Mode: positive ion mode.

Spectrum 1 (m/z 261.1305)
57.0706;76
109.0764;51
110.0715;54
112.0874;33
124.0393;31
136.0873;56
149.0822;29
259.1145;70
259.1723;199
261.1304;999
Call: By mass alone: 149.0822 C7H9N4+, 124.0393 C6H6NO2+, 110.0715 C5H8N3+. Possible markers: 110.0715 (histidine immonium). No confident formula. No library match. It comes off at 3.8 min.

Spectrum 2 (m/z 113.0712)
54.0346;168 C3H4N+ (loss of C2H5NO)
70.0658;502 C4H8N+ (loss of HNCO)
71.0609;143 C3H7N2+ (loss of C2H2O)
83.0609;999 C4H7N2+ (loss of CH2O)
85.0764;125 C4H9N2+ (loss of CO)
89.0024;241
95.0608;177 C5H7N2+ (loss of H2O)
96.0812;136
111.0919;509
113.0714;132 C5H9N2O+ (precursor)
Call: Likely formula C5H8N2O ([M+H]+, ion C5H9N2O+). (p = 0.74). It comes off at 3.8 min.
Chance of each structure for C5H8N2O [M+H]+: 2H-pyrimidin-1-ylmethanol, OCN1C=CC=NC1 5% | 3-(2-oxoethylamino)propanenitrile, N#CCCNCC=O 5% | not listed 90%

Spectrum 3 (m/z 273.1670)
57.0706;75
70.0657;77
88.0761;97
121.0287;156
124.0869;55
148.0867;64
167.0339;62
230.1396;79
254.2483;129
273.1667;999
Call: By mass alone: 148.0867 C8H10N3+, 124.0869 C6H10N3+, 88.0761 C4H10NO+, 70.0657 C4H8N+. Possible markers: 70.0657 (proline immonium). No confident formula. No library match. It comes off at 3.8 min.

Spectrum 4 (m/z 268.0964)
55.0549;44 C4H7+
57.0706;44
73.0290;102 C3H5O2+
81.0704;58 C6H9+
95.0859;64
98.9845;83
184.1121;254 C13H14N+ (loss of C3O3)
185.1150;46
212.1068;236 C14H14NO+ (loss of C2O2)
268.0963;999 C16H14NO3+ (precursor)
Call: Tentative composition C16H14NO3+. Possibly formed in the source. (p = 0.88). It comes off at 3.8 min.

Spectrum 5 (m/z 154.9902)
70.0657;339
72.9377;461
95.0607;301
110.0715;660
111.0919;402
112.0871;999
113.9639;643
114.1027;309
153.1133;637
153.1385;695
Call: No confident formula. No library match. It comes off at 3.8 min.

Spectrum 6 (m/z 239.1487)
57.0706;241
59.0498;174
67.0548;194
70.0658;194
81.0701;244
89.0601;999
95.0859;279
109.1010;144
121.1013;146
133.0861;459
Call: By mass alone: 133.0861 C6H13O3+, 95.0859 C7H11+, 89.0601 C4H9O2+, 67.0548 C5H7+. Possible markers: 133.0861 (polyethylene glycol unit), 89.0601 (polyethylene glycol unit). No confident formula. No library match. It comes off at 3.8 min.

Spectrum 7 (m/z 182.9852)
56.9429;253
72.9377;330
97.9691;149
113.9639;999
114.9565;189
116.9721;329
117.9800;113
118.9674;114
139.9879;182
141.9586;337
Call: Likely inorganic or metal-containing ion. (p = 0.65). It comes off at 3.8 min.

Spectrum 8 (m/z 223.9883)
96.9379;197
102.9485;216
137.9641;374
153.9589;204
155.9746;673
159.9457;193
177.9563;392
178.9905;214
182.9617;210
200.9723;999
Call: Likely inorganic or metal-containing ion. (p = 0.80). It comes off at 3.8 min.

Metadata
Organism: Mus musculus
Instrument: Q Exactive
Preparation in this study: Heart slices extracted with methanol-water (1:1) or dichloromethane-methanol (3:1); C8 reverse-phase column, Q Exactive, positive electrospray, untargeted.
Run details: method: C8 column, positive mode, Q Exactive; run type: standard
Study: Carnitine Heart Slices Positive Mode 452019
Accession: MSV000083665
